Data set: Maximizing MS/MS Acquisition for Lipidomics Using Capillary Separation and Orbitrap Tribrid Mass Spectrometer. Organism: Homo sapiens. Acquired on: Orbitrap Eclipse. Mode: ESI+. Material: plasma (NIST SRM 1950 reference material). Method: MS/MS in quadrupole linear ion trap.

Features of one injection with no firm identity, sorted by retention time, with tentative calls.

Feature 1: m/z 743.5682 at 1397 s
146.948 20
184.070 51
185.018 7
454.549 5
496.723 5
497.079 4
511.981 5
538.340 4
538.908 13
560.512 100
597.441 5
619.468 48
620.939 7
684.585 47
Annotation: Tentatively the lipid SM 34:0;O3 (C39H81N2O7P, [M+Na]+). Another ion of the same compound would help confirm this.
Fragment ions: 619.468 = C34H68O7P+ (loss of C5H13N2Na); 146.948 = C3O5P+

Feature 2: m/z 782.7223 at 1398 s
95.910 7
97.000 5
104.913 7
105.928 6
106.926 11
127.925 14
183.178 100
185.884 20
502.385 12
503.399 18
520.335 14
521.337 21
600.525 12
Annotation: Best ion formula, uncertain: C48H96NO6+. Much of the strong signal is not assigned to this ion.

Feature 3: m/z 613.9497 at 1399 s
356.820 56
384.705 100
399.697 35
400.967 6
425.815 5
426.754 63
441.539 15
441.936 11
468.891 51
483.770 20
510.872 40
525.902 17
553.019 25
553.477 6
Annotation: Likely inorganic or metal-containing ion.

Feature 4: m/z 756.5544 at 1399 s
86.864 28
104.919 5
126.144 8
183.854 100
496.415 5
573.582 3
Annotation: Best ion formula, uncertain: C42H79NO8P+. Much of the strong signal is not assigned to this ion.

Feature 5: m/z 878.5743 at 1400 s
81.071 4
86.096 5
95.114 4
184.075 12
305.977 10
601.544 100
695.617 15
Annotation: Probably PI 36:3, C45H81O13P, as [M+NH4]+. A better scan would help confirm this.
Fragment ions: 695.617 = C43H83O6+ (loss of C2H2NO7P); 305.977 = C9H7O10P+•; 184.075 = C12H10NO+

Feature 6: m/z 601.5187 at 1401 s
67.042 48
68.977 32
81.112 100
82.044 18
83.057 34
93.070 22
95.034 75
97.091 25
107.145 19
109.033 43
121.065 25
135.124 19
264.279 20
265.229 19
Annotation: Best ion formula, uncertain: C39H69O4+. A better scan would help confirm this. Much of the strong signal is not assigned to this ion.

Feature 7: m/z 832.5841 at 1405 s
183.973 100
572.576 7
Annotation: Tentatively the lipid PC 38:4 (C46H84NO8P, [M+Na]+). Another ion of the same compound would help confirm this.
Fragment ions: 572.576 = C39H74NO+

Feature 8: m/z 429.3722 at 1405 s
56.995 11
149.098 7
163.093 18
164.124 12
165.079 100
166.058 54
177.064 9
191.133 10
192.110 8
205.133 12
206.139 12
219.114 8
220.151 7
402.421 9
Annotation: Best ion formula, uncertain: C29H49O2+. A better scan would help confirm this. Much of the strong signal is not assigned to this ion.

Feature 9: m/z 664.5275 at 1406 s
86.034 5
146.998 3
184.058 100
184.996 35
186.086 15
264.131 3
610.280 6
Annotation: The ion is C36H75NO7P+. A better scan would help confirm this.

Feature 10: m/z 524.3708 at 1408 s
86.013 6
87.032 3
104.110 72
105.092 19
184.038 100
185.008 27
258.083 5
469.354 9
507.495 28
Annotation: Best ion formula, uncertain: C26H55NO7P+.

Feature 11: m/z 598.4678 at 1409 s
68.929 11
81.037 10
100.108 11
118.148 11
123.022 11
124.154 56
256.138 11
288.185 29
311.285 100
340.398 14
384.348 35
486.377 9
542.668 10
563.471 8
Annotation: Best ion formula, uncertain: C34H64NO7+. Much of the strong signal is not assigned to this ion.

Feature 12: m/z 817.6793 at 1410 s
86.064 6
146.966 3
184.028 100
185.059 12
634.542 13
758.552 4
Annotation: Tentatively the lipid PC O-38:2 (C46H90NO7P, [M+NH4]+).
Fragment ions: 185.059 = C12H9O2+; 184.028 = C8H9O3P+•

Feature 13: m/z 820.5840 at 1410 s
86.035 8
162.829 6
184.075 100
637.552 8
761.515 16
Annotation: Best ion formula, uncertain: C47H83NO8P+.
Fragment ions: 184.075 = C12H10NO+

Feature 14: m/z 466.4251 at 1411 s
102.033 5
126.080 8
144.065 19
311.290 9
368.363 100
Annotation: Ranked ion formulas (unconfirmed): C29H56NO3+, score 0.72. Top candidate: [M+H]+ of C29H55NO3. Assuming C29H56NO3+: fragments: 144.065 C6H10NO3+, 102.033 C7H4N+.

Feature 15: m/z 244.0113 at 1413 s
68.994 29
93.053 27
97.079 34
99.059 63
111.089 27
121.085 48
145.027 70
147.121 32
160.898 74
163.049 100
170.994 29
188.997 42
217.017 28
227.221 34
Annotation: No confident match or formula.

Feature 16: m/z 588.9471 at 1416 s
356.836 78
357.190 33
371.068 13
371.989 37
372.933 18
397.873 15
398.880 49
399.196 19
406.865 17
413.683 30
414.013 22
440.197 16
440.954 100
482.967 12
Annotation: Likely inorganic or metal-containing ion.

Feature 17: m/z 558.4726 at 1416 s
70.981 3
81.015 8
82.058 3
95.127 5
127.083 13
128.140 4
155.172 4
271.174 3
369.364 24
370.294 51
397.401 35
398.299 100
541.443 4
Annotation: Best ion formula, uncertain: C32H64NO6+.

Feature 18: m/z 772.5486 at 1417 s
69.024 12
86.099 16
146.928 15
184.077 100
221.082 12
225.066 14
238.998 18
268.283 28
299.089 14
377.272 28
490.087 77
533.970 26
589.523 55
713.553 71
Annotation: Best ion formula, uncertain: C42H79NO9P+.

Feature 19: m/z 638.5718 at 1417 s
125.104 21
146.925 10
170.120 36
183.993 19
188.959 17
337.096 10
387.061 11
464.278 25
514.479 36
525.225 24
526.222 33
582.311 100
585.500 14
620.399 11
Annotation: Best ion formula, uncertain: C39H76NO5+. Much of the strong signal is not assigned to this ion.

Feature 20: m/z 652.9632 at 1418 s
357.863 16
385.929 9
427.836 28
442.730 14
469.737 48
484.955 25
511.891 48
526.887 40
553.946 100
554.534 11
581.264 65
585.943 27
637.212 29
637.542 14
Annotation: Likely inorganic or metal-containing ion.

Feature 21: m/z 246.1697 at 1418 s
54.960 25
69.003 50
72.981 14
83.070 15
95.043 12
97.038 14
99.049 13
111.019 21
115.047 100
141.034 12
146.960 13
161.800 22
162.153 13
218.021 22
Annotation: Not annotated.

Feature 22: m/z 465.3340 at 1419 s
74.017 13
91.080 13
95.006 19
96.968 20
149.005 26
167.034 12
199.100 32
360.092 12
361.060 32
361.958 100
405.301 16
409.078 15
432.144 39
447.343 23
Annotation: Best ion formula, uncertain: C26H50KO4+. Another ion of the same compound would help confirm this.

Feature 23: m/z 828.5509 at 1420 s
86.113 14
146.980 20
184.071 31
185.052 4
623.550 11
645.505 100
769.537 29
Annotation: Best ion formula, uncertain: C46H80NNaO8P+. A better scan would help confirm this.

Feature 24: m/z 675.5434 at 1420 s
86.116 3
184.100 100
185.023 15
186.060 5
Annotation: Tentatively the lipid SM 32:1;O2 (C37H75N2O6P, [M+H]+).

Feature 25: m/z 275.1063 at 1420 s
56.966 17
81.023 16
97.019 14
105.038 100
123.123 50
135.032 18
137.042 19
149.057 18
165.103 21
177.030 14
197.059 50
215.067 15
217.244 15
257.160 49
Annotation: Mass differences fit C6H6 to 197.059.

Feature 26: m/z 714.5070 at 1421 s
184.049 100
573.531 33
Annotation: The ion is C39H73NO8P+. Class: Glycerophospholipids. A better scan would help confirm this.

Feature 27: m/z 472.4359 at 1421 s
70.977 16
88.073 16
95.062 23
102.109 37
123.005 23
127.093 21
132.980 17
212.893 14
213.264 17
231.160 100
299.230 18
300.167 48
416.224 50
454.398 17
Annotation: Best ion formula, uncertain: C28H58NO4+.

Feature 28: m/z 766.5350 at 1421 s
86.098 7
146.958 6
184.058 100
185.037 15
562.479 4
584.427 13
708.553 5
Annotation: Best ion formula, uncertain: C41H78NNaO8P+.
Fragment ions: 562.479 = C33H65NNaO4+; 184.058 = C6H11NNaO4+

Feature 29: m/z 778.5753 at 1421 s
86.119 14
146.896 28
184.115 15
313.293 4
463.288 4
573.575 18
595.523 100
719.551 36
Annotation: Best ion formula, uncertain: C45H81NO7P+. A better scan would help confirm this.
